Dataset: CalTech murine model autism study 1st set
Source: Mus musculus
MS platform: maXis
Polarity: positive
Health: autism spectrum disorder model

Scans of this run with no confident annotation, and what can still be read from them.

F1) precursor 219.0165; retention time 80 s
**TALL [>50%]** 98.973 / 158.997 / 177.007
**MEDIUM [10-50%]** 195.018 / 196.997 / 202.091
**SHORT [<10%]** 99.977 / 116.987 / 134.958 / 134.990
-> Likely metal adduct ion. (p = 0.79)

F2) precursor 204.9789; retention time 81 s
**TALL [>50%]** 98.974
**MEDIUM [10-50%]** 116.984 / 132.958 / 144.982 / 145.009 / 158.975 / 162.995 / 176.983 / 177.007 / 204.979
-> Likely inorganic or metal-containing ion. A better scan would help confirm this. (p = 0.71)

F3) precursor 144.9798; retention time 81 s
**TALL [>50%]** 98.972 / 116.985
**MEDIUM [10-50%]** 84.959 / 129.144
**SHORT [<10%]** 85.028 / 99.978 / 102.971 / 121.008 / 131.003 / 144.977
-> Likely inorganic or metal-containing ion. (p = 0.80)

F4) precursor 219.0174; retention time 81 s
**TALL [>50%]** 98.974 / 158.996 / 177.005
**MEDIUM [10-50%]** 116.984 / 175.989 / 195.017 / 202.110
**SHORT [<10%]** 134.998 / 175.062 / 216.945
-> Likely metal adduct ion. (p = 0.79)

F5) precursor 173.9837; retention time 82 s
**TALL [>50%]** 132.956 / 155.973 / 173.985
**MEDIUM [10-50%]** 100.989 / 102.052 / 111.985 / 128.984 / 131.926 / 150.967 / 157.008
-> Likely inorganic or metal-containing ion. (p = 0.80)

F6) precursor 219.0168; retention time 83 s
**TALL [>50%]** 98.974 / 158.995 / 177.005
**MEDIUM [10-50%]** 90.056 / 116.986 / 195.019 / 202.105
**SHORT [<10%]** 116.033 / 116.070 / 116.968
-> Likely metal adduct ion. (p = 0.79)

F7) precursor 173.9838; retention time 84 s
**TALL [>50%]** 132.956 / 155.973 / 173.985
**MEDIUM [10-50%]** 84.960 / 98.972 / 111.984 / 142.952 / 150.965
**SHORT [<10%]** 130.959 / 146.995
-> Likely inorganic or metal-containing ion. (p = 0.80)

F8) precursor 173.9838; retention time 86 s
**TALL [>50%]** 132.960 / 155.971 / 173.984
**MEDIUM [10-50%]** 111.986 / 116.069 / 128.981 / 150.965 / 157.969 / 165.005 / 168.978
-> Tentative composition C5H4NO4S+. A better scan would help confirm this.

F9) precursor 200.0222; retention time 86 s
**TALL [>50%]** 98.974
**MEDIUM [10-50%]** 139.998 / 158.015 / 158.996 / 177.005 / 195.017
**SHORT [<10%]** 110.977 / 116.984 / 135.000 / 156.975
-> Reads as calcium adduct ion (CaC6H10NO4+). (p = 0.97)

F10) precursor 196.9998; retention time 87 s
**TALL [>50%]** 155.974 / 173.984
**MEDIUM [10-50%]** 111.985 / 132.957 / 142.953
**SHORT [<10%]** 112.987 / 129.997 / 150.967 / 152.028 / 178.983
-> Likely inorganic or metal-containing ion. (p = 0.80)

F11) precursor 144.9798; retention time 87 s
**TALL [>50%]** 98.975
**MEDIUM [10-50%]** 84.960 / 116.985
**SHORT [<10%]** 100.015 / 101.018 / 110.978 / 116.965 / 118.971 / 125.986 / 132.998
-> Likely inorganic or metal-containing ion. (p = 0.80)

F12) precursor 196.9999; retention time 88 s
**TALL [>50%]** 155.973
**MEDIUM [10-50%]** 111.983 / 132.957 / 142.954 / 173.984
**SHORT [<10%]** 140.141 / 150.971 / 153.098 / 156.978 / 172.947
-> Likely inorganic or metal-containing ion. (p = 0.80)

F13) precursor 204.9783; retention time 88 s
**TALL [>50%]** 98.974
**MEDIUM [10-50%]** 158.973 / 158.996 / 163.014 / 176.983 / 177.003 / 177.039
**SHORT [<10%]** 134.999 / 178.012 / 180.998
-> Neutral losses: CO to 176.983, CH2O2 to 158.973.

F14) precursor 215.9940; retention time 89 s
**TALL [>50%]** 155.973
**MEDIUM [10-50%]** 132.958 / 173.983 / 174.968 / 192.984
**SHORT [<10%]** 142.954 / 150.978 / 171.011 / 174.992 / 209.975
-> Likely inorganic or metal-containing ion. (p = 0.80)

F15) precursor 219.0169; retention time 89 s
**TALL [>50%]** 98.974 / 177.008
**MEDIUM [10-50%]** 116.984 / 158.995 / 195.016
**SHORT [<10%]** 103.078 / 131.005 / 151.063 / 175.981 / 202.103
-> Likely metal adduct ion. (p = 0.79)

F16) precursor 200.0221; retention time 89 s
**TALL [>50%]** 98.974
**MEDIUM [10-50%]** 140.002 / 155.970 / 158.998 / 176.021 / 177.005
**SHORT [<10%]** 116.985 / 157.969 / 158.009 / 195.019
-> Reads as calcium adduct ion (CaC6H10NO4+). (p = 0.97)

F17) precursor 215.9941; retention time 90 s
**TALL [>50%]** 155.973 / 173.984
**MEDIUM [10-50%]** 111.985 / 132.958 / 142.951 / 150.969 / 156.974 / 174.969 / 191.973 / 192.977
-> Likely inorganic or metal-containing ion. (p = 0.80)

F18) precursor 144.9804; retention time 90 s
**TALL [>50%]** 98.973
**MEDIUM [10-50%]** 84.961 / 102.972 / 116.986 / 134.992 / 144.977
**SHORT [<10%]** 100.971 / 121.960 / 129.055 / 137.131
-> Likely inorganic or metal-containing ion. (p = 0.80)

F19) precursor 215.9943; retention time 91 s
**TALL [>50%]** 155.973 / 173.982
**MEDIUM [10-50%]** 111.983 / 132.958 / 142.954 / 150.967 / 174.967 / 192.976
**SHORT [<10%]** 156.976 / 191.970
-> Likely inorganic or metal-containing ion. (p = 0.80)

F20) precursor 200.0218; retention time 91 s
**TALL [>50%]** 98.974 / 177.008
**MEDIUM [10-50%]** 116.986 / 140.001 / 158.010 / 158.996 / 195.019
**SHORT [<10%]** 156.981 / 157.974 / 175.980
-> Reads as calcium adduct ion (CaC6H10NO4+). (p = 0.97)

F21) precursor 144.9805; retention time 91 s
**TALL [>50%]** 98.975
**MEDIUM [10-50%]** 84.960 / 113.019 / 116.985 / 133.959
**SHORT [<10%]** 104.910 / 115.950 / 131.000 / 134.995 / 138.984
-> Likely inorganic or metal-containing ion. (p = 0.80)

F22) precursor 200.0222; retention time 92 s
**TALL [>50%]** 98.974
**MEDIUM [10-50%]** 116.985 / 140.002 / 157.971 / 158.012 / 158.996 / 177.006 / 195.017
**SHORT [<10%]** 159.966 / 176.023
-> Reads as calcium adduct ion (CaC6H10NO4+). (p = 0.97)

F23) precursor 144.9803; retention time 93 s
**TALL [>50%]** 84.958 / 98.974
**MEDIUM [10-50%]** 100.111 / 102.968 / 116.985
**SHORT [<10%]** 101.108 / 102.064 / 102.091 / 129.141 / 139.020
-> Likely inorganic or metal-containing ion. (p = 0.80)

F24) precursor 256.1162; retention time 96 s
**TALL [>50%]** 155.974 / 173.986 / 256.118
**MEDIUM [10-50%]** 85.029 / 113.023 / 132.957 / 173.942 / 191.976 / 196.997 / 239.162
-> Fragments with one fitting formula: 113.023 C5H5O3+, 85.029 C4H5O2+.

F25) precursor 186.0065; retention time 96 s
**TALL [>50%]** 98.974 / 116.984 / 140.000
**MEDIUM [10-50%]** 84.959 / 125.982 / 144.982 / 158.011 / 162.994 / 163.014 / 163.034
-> Reads as calcium adduct ion (CaC6H7N2ONa+). (p = 0.91)

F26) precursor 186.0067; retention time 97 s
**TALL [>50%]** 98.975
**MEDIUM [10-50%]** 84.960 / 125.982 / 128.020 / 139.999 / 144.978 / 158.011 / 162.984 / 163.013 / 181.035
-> Reads as calcium adduct ion (CaC6H7N2ONa+). (p = 0.91)

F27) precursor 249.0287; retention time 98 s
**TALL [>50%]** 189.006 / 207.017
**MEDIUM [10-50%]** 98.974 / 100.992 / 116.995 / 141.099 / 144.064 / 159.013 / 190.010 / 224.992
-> Neutral losses: C2H2O to 207.017, C2H4O2 to 189.006.

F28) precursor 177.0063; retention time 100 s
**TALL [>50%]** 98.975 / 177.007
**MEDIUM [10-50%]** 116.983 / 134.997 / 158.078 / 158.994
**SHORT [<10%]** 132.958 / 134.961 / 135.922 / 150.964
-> Likely inorganic or metal-containing ion. (p = 0.80)

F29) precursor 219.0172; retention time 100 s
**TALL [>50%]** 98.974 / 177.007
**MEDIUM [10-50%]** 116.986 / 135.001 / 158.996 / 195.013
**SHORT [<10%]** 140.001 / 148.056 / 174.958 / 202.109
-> Likely metal adduct ion. (p = 0.79)

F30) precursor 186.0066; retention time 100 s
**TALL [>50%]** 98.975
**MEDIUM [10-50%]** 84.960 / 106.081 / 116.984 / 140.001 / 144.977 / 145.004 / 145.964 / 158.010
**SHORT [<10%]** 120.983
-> Reads as calcium adduct ion (CaC6H7N2ONa+). (p = 0.91)
